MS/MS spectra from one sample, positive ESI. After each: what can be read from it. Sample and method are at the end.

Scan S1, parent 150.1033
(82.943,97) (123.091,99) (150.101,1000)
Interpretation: C8H12N3+; most likely C8H11N3 as [M+H]+. No structure assigned. This scan alone may not settle the call. RT 595 s.
Peak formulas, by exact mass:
123.091: C7H11N2+ (HCN lost)
150.101: C8H12N3+ (precursor)
Structure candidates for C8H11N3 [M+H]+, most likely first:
1,7-dimethyl-6,7-dihydroimidazo[4,5-c]pyridine, CC1CN=Cc2ncn(C)c21 0.06
1-ethyl-5-(2-isocyanoethyl)pyrazole, [C-]#[N+]CCc1ccnn1CC 0.04
something else 0.90

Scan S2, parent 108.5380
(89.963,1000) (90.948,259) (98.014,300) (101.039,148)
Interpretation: Reads as inorganic or metal-containing ion. This scan alone may not settle the call. RT 600 s.

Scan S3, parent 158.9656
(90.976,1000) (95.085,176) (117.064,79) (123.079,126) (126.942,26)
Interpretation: Likely salt cluster ion: C2H2O4Na3+. This scan alone may not settle the call. RT 588 s.

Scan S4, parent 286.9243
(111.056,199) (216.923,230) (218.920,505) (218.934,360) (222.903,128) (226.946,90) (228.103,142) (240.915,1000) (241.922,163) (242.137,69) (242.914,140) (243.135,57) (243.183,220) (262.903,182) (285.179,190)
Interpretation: Reads as inorganic or metal-containing ion. This scan alone may not settle the call. RT 597 s.

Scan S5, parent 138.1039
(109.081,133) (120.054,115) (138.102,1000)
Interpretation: Best ion formula, uncertain: C7H12N3+. This scan alone may not settle the call. RT 596 s.

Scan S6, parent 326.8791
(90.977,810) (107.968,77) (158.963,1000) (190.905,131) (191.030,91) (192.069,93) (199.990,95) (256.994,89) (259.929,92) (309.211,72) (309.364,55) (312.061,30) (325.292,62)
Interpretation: Reads as inorganic or metal-containing ion. This scan alone may not settle the call. RT 589 s.

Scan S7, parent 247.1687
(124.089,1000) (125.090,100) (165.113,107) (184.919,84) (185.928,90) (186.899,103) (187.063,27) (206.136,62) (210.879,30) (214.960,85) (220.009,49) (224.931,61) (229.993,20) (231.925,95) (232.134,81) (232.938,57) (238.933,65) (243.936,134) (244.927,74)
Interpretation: Best ion formula, uncertain: C12H19N6+. This scan alone may not settle the call. RT 598 s.
Peak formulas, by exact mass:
124.089: C6H10N3+
165.113: C8H13N4+ (C4H6N2 lost)

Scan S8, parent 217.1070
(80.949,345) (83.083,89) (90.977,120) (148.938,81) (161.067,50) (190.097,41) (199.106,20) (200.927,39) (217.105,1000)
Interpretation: Reads as inorganic or metal-containing ion. This scan alone may not settle the call. RT 588 s.

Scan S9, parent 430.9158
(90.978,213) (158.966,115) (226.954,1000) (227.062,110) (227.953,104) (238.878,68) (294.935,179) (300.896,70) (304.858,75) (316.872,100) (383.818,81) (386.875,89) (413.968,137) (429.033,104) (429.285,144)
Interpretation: Reads as inorganic or metal-containing ion. RT 577 s.

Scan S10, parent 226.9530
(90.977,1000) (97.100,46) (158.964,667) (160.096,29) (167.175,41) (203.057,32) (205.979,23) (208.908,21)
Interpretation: Likely salt cluster ion: C3H3O6Na4+. RT 579 s.

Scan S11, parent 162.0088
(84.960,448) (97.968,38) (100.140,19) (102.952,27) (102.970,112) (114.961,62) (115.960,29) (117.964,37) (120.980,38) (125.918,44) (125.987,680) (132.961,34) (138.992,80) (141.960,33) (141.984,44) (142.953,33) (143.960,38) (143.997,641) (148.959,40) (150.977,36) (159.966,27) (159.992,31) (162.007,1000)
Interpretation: Reads as inorganic or metal-containing ion. RT 601 s.

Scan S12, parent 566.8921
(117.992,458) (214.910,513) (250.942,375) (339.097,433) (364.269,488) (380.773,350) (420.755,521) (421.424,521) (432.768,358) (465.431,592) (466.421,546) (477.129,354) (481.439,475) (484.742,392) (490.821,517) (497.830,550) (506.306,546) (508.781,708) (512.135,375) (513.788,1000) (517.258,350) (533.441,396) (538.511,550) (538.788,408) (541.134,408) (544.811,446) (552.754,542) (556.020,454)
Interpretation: Reads as inorganic or metal-containing ion. This scan alone may not settle the call. RT 598 s.

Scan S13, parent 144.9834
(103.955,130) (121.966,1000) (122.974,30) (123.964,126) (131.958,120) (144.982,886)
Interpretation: Best ion formula, uncertain: C5H2N2NaS+. This scan alone may not settle the call. Much of the strong signal is not assigned to this ion. RT 595 s.

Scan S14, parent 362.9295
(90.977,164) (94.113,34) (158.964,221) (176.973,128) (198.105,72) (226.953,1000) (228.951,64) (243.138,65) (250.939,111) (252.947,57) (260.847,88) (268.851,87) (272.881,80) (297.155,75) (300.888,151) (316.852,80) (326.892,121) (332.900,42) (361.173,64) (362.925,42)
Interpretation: Reads as inorganic or metal-containing ion. This scan alone may not settle the call. RT 598 s.

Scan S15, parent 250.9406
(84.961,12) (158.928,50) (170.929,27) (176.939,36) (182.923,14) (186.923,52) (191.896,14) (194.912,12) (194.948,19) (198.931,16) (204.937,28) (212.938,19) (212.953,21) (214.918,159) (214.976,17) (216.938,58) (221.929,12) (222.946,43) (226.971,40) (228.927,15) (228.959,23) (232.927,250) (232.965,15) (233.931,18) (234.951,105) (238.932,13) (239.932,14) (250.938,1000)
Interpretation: Reads as inorganic or metal-containing ion. RT 601 s.

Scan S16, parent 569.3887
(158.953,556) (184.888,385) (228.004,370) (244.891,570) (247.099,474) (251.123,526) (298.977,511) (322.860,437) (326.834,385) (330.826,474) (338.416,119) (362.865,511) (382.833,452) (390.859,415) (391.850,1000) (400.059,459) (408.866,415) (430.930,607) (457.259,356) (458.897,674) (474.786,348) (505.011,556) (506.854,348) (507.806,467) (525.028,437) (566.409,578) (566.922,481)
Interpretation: Best ion formula, uncertain: C33H54NaO6+. Another ion of the same compound would help confirm this. RT 584 s.

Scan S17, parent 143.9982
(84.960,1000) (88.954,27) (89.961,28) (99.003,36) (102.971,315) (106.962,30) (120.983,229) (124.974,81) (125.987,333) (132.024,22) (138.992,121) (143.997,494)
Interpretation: Reads as inorganic or metal-containing ion. RT 599 s.

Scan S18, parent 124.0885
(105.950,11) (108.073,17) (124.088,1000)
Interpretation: Best ion formula, uncertain: C6H10N3+. This scan alone may not settle the call. RT 574 s.

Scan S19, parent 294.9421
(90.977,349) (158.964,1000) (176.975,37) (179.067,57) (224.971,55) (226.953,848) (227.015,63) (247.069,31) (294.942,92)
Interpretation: Likely salt cluster ion: C4O4F6Na3+. RT 592 s.

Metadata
Source: Homo sapiens
Mass spectrometer: maXis
Run details: clinical group: healthy; method: C18 reverse phase, ESI positive, maXis; material: facial skin swab; extract: ethanol-water 1:1
Project: Shiseido skin samples
Tags: skin, beauty products
Repository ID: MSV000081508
